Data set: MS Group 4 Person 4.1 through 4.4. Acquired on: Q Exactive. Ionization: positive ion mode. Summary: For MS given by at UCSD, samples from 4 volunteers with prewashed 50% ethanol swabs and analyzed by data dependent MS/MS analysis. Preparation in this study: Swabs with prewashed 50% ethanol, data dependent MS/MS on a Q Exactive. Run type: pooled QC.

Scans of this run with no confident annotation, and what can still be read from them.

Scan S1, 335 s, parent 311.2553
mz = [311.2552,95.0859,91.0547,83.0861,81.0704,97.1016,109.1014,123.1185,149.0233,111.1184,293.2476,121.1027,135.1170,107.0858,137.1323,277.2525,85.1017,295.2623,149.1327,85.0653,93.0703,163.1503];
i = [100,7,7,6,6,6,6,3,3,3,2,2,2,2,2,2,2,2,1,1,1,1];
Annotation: Tentative composition C17H36NaO3+.
Peak formulas, by exact mass: 81.0704 C6H9+; 83.0861 C6H11+; 85.0653 C5H9O+; 85.1017 C6H13+; 93.0703 C7H9+; 95.0859 C7H11+; 97.1016 C7H13+; 107.0858 C8H11+; 109.1014 C8H13+; 135.1170 C10H15+; 137.1323 C10H17+; 149.1327 C11H17+; 311.2552 C17H36NaO3+ precursor

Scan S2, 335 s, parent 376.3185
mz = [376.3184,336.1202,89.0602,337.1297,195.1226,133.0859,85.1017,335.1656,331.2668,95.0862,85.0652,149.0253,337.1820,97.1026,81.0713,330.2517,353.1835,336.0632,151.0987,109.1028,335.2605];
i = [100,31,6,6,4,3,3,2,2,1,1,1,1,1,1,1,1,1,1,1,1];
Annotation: Small ions: 133.0859 C6H13O3+, 89.0602 C4H9O2+, 85.1017 C6H13+. Commonly read as 89.0602 (polyethylene glycol unit), though other structures fit.

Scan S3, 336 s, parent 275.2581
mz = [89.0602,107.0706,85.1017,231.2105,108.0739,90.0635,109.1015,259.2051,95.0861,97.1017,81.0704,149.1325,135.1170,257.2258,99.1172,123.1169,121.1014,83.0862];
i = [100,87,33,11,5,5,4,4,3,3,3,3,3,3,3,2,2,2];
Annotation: [M+H]+ of C16H34O3; probably 2-(2-dodecoxyethoxy)ethanol, CCCCCCCCCCCCOCCOCCO or a near isomer. Class: Organooxygen compounds.
Chance of each structure for C16H34O3 [M+H]+: 2-(2-dodecoxyethoxy)ethanol, CCCCCCCCCCCCOCCOCCO, p=0.74; none of these, p=0.26
Peak formulas, by exact mass: 85.1017 C6H13+; 107.0706 C4H11O3+

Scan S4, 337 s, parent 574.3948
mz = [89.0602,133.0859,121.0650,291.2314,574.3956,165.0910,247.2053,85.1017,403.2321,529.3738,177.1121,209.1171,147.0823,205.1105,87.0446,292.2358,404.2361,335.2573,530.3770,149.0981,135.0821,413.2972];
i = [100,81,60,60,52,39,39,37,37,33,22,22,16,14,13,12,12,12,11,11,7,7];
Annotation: Tentatively CCCCCCCCCc1ccc(OCCOCCOCCOCCOCCOCCOCCC(=O)O)cc1 or a related isomer (C30H52O9, [M+NH4]+).
Chance of each structure for C30H52O9 [M+NH4]+: CCCCCCCCCc1ccc(OCCOCCOCCOCCOCCOCCOCCC(=O)O)cc1, p=0.29; CCCCCCCCCc1ccc(OCCOCCOCCOCCOCCOCCOCCOC=O)cc1 (in silico), p=0.04; none of these, p=0.67
Peak formulas, by exact mass: 85.1017 C6H13+; 87.0446 C4H7O2+; 89.0602 C4H9O2+; 121.0650 C8H9O+; 133.0859 C6H13O3+; 165.0910 C10H13O2+; 177.1121 C8H17O4+; 205.1105 C12H15NO2+•; 209.1171 C12H17O3+; 247.2053 C17H27O+; 403.2321 C20H35O8+; 529.3738 C29H53O8+ (loss of CH3NO); 574.3956 C30H56NO9+ precursor

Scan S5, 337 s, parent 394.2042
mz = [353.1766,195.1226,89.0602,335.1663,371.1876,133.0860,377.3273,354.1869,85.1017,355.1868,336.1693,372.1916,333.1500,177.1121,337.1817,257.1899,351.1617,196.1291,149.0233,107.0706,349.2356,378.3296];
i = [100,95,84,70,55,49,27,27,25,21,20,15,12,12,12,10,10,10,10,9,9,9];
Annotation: Small ions: 133.0860 C6H13O3+, 107.0706 C4H11O3+, 89.0602 C4H9O2+, 85.1017 C6H13+. Commonly read as 133.0860 (polyethylene glycol unit), 89.0602 (polyethylene glycol unit), though other structures fit.

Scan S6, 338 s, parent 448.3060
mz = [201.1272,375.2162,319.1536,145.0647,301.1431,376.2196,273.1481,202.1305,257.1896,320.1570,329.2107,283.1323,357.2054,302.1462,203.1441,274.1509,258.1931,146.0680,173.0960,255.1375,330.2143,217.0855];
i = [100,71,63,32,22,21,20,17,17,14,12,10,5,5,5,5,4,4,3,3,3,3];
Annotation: Formula candidates: C26H42NO5+ 0.79. Under C26H42NO5+: fragment formulas: 375.2162 C22H31O5+, 329.2107 C21H29O3+, 319.1536 C18H23O5+, 203.1441 C14H19O+, 201.1272 C14H17O+, 145.0647 C10H9O+.

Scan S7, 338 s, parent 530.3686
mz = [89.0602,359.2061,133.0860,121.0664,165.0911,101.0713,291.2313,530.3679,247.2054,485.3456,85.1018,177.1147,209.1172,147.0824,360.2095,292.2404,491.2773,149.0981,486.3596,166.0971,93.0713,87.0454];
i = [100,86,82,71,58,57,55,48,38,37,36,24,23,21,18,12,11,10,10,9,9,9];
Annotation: Small ions: 133.0860 C6H13O3+, 101.0713 C4H9N2O+, 89.0602 C4H9O2+, 85.1018 C6H13+. Commonly read as 133.0860 (polyethylene glycol unit), 89.0602 (polyethylene glycol unit), though other structures fit.

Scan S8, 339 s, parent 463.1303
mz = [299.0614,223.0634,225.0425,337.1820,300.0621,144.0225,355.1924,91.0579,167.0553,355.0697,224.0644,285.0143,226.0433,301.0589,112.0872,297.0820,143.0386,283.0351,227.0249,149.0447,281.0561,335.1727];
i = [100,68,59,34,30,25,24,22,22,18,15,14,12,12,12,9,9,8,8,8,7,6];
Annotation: Tentative composition C23H22F3N2O3S+.
Peak formulas, by exact mass: 91.0579 C4H11S+; 297.0820 C20H10FN2+; 299.0614 C16H13NO3S+•; 301.0589 C16H8F3N2O+; 355.0697 C19H10F3N2O2+

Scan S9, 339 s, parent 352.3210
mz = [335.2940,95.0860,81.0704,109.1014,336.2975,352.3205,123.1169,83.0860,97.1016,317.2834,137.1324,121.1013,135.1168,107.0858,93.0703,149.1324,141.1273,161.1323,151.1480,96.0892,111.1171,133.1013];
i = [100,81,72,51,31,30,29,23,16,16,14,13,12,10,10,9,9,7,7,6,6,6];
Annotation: Tentatively the lipid FA 22:3 (C22H38O2, [M+NH4]+).
Peak formulas, by exact mass: 81.0704 C6H9+; 83.0860 C6H11+; 93.0703 C7H9+; 95.0860 C7H11+; 97.1016 C7H13+; 107.0858 C8H11+; 109.1014 C8H13+; 111.1171 C8H15+; 121.1013 C9H13+; 123.1169 C9H15+; 133.1013 C10H13+; 135.1168 C10H15+; 137.1324 C10H17+; 141.1273 C9H17O+; 149.1324 C11H17+; 151.1480 C11H19+; 161.1323 C12H17+; 317.2834 C22H37O+ (loss of H2O + NH3); 335.2940 C22H39O2+ (loss of NH3); 352.3205 C22H42NO2+ precursor

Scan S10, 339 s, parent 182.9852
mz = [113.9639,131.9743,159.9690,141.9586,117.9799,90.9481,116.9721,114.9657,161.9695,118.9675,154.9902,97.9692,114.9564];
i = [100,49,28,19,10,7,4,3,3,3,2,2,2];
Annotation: Likely inorganic or metal-containing ion.

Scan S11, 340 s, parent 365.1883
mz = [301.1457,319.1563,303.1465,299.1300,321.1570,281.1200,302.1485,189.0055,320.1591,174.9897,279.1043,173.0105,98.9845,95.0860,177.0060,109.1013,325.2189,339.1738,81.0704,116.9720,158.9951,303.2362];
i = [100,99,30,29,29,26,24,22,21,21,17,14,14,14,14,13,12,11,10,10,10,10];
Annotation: Small ions: 109.1013 C8H13+, 95.0860 C7H11+, 81.0704 C6H9+.

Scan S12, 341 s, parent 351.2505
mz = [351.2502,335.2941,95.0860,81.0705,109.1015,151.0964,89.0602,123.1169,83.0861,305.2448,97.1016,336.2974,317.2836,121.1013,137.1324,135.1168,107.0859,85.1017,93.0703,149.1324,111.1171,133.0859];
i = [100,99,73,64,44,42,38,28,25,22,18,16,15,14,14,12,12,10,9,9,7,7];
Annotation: C19H36NaO4+; most likely C19H36O4 as [M+Na]+. No structure assigned.
Peak formulas, by exact mass: 81.0705 C6H9+; 83.0861 C6H11+; 85.1017 C6H13+; 93.0703 C7H9+; 95.0860 C7H11+; 97.1016 C7H13+; 107.0859 C8H11+; 109.1015 C8H13+; 111.1171 C8H15+; 121.1013 C9H13+; 123.1169 C9H15+; 135.1168 C10H15+; 137.1324 C10H17+; 149.1324 C11H17+; 151.0964 C6H15O4+; 305.2448 C18H34NaO2+ (loss of CH2O2); 351.2502 C19H36NaO4+ precursor

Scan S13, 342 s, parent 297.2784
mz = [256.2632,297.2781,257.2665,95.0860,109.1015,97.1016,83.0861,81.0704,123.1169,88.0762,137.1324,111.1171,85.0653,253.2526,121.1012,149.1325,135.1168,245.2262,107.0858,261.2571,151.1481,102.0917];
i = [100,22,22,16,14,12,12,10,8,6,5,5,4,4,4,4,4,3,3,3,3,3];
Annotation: C19H37O2+; most likely C19H36O2 as [M+H]+. No structure assigned. Some main peaks are unassigned, so the spectrum may be mixed.

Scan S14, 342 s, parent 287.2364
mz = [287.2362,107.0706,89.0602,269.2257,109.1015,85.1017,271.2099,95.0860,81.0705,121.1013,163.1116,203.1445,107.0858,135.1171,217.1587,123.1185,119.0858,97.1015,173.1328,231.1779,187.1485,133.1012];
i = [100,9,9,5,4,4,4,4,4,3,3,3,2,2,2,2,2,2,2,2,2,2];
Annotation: Tentative composition C20H31O+.
Peak formulas, by exact mass: 81.0705 C6H9+; 85.1017 C6H13+; 95.0860 C7H11+; 97.1015 C7H13+; 107.0858 C8H11+; 109.1015 C8H13+; 119.0858 C9H11+; 121.1013 C9H13+; 133.1012 C10H13+; 135.1171 C10H15+; 163.1116 C11H15O+; 173.1328 C13H17+; 187.1485 C14H19+; 203.1445 C14H19O+ (loss of C6H12); 217.1587 C15H21O+ (loss of C5H10); 287.2362 C20H31O+ precursor

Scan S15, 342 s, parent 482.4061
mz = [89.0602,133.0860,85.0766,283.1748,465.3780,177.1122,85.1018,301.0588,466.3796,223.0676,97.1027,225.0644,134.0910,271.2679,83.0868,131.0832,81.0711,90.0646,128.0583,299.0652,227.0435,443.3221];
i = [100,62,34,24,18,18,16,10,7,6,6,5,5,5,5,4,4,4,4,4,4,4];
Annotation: C25H56NO7+; most likely C25H52O7 as [M+NH4]+. No structure assigned. Class: Organooxygen compounds. A better scan would help confirm this.
Chance of each structure for C25H52O7 [M+NH4]+: CCCCCCCCCCCCCOCCOCCOCCOCCOCCOCCO, p=0.22; CCCCCCCCCCCC(C)OCCOCCOCCOCCOCCOCCO (in silico), p=0.06; none of these, p=0.72
Peak formulas, by exact mass: 85.1018 C6H13+; 283.1748 C12H27O7+; 465.3780 C25H53O7+ (loss of NH3)

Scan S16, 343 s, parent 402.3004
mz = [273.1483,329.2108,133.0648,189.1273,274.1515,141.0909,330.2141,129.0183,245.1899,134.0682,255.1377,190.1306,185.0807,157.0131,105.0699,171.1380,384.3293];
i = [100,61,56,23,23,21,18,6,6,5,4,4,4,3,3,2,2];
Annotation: Formula candidates: C25H40NO3+ 0.87. If right, neutral C25H39NO3, [M+H]+. Under C25H40NO3+: peaks explained: 329.2108 C21H29O3+, 273.1483 C17H21O3+, 245.1899 C17H25O+, 189.1273 C13H17O+, 141.0909 C8H13O2+, 133.0648 C9H9O+.

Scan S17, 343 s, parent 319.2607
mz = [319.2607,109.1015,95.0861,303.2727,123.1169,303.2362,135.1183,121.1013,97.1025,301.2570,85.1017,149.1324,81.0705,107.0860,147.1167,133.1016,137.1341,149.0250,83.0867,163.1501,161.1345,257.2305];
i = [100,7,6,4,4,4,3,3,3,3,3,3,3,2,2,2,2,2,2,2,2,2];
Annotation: The ion is C19H36NaO2+.

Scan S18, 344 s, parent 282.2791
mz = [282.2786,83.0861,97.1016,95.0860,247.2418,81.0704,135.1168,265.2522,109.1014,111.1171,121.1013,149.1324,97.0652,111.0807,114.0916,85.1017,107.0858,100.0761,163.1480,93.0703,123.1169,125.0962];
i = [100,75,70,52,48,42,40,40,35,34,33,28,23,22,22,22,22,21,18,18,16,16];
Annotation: Tentatively the lipid FA 18:1 amide (C18H35NO, [M+H]+).
Peak formulas, by exact mass: 81.0704 C6H9+; 83.0861 C6H11+; 85.1017 C6H13+; 93.0703 C7H9+; 95.0860 C7H11+; 97.0652 C6H9O+; 97.1016 C7H13+; 100.0761 C5H10NO+; 107.0858 C8H11+; 109.1014 C8H13+; 111.0807 C7H11O+; 111.1171 C8H15+; 114.0916 C6H12NO+; 121.1013 C9H13+; 123.1169 C9H15+; 125.0962 C8H13O+; 135.1168 C10H15+; 149.1324 C11H17+; 247.2418 C18H31+ (loss of H2O + NH3); 265.2522 C18H33O+ (loss of NH3); 282.2786 C18H36NO+ precursor

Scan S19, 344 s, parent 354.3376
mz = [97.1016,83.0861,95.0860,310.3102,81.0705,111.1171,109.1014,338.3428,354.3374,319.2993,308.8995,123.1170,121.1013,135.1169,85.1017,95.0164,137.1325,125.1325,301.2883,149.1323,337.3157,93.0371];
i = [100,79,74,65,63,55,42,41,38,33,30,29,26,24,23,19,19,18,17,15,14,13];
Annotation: Tentative composition C22H44NO2+. The call may need more than this one scan.
Peak formulas, by exact mass: 81.0705 C6H9+; 83.0861 C6H11+; 85.1017 C6H13+; 95.0860 C7H11+; 97.1016 C7H13+; 109.1014 C8H13+; 111.1171 C8H15+; 121.1013 C9H13+; 123.1170 C9H15+; 125.1325 C9H17+; 135.1169 C10H15+; 137.1325 C10H17+; 149.1323 C11H17+; 310.3102 C20H40NO+ (loss of C2H4O); 319.2993 C22H39O+ (loss of H2O + NH3); 354.3374 C22H44NO2+ precursor

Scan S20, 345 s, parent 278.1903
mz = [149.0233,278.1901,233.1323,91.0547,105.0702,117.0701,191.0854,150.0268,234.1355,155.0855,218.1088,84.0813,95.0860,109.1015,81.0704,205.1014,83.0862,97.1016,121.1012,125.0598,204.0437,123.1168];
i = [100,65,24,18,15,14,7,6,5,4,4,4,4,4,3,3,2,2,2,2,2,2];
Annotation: The ion is C20H24N+.

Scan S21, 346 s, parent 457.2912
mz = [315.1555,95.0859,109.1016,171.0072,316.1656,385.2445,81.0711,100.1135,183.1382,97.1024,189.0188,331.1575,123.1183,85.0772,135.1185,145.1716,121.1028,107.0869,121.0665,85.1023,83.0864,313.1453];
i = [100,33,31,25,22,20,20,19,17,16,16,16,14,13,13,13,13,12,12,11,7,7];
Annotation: Small ions: 109.1016 C8H13+, 95.0859 C7H11+.

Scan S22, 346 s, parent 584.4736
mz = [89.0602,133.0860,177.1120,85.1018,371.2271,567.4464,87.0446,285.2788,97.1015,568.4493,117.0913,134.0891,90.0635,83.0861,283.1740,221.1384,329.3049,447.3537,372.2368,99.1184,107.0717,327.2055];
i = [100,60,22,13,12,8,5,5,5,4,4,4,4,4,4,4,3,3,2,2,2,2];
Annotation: Tentatively CCCCCCCCCCCCCCOCCOCCOCCOCCOCCOCCOCCOCCO or a related isomer (C30H62O9, [M+NH4]+). Class: Organooxygen compounds.
Chance of each structure for C30H62O9 [M+NH4]+: CCCCCCCCCCCCCCOCCOCCOCCOCCOCCOCCOCCOCCO, p=0.65; none of these, p=0.35
Peak formulas, by exact mass: 85.1018 C6H13+; 87.0446 C4H7O2+; 89.0602 C4H9O2+; 97.1015 C7H13+; 117.0913 C6H13O2+; 133.0860 C6H13O3+; 177.1120 C8H17O4+; 285.2788 C18H37O2+; 371.2271 C16H35O9+; 567.4464 C30H63O9+ (loss of NH3)
